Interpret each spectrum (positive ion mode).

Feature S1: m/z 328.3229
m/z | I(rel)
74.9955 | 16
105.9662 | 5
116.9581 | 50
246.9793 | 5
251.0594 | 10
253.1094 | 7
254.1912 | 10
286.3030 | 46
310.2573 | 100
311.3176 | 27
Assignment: Best ion formula, uncertain: C20H42NO2+. Some main peaks are unassigned, so the spectrum may be mixed. RT = 12.2 min

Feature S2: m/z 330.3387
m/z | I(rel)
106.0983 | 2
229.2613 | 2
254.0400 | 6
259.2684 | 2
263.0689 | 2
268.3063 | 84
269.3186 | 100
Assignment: Best ion formula, uncertain: C20H44NO2+. A better scan would help confirm this. RT = 12.3 min

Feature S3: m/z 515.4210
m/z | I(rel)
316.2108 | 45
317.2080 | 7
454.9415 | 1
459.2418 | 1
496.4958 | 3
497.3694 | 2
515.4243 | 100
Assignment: Best ion formula, uncertain: C30H56N2NaO3+. Another ion of the same compound would help confirm this. RT = 12.3 min

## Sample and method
Source: Homo sapiens
Mass spectrometer: LTQ Orbitrap Velos
Preparation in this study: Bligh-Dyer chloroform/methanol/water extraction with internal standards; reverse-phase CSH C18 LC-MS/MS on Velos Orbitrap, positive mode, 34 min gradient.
Run details: time: 48 h; material: cells; strain: HEK293T; treatment: viral protein NSP8 plasmid
Study: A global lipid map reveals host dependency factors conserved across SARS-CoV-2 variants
